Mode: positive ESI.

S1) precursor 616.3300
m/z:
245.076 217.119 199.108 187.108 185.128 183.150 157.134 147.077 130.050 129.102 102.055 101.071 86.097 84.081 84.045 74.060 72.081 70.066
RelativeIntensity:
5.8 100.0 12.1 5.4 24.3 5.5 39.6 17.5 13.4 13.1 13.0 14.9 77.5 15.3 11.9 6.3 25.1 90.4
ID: Ion formula probably C26H46N7O10+. This ion alone may not settle the call. RT 1.7 min.
Assigned peaks: 217.119 C9H17N2O4+; 199.108 C9H15N2O3+; 187.108 C8H15N2O3+; 185.128 C9H17N2O2+; 183.150 C10H19N2O+; 157.134 C8H17N2O+; 147.077 C5H11N2O3+; 130.050 C5H8NO3+; 102.055 C4H8NO2+; 101.071 C4H9N2O+; 86.097 C5H12N+; 84.081 C5H10N+; 84.045 C4H6NO+; 74.060 C3H8NO+; 72.081 C4H10N+; 70.066 C4H8N+

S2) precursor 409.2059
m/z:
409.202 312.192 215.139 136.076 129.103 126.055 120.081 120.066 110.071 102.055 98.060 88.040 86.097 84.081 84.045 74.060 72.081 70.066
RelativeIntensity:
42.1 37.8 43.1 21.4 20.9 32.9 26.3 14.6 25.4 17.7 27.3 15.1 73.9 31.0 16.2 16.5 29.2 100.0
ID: Ion formula probably C17H30N4NaO6+. This ion alone may not settle the call. RT 1.7 min.
Assigned peaks: 409.202 C17H30N4NaO6+ (precursor); 312.192 C15H26N3O4+ loss of C2H4NNaO2; 215.139 C10H19N2O3+ loss of C7H11N2NaO3; 136.076 C8H10NO+; 126.055 C6H8NO2+; 120.081 C8H10N+; 120.066 C4H10NO3+; 110.071 C5H8N3+; 102.055 C4H8NO2+; 98.060 C5H8NO+; 88.040 C3H6NO2+; 86.097 C5H12N+; 84.081 C5H10N+; 84.045 C4H6NO+; 74.060 C3H8NO+; 72.081 C4H10N+; 70.066 C4H8N+

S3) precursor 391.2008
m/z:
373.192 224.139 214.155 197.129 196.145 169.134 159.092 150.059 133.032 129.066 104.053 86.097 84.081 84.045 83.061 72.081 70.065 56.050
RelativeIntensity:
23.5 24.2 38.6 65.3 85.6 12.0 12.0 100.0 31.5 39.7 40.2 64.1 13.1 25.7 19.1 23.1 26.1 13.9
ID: Tentatively Gln-Leu-Met, CSCCC(NC(=O)C(CC(C)C)NC(=O)C(N)CCC(N)=O)C(=O)O or a related isomer (C16H30N4O5S, [M+H]+). Class: Polypeptides. RT 1.7 min.
Assigned peaks: 373.192 C16H29N4O4S+ loss of H2O; 224.139 C11H18N3O2+ loss of C5H13NO3S; 214.155 C10H20N3O2+ loss of C6H11NO3S; 197.129 C10H17N2O2+ loss of C6H14N2O3S; 196.145 C10H18N3O+ loss of C6H13NO4S; 169.134 C9H17N2O+; 159.092 C10H11N2+; 150.059 C5H12NO2S+; 133.032 C5H9O2S+; 129.066 C5H9N2O2+; 104.053 C4H10NS+; 86.097 C5H12N+; 84.081 C5H10N+; 84.045 C4H6NO+; 83.061 C4H7N2+; 72.081 C4H10N+; 70.065 C4H8N+; 56.050 C3H6N+
Ranked candidates for C16H30N4O5S [M+H]+: 0.18 Gln-Leu-Met, CSCCC(NC(=O)C(CC(C)C)NC(=O)C(N)CCC(N)=O)C(=O)O; 0.14 Gln-Ile-Met, CCC(C)C(NC(=O)C(N)CCC(N)=O)C(=O)NC(CCSC)C(=O)O; 0.68 none of these

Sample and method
Sample origin: Mus musculus
MS platform: Q Exactive
Preparation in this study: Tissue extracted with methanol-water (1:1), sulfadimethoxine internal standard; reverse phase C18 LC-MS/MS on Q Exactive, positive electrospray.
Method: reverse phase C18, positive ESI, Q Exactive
Material: jejunum
Extract: methanol-water (1:1)
Dataset: ABX 3D Mouse Plates 1-16
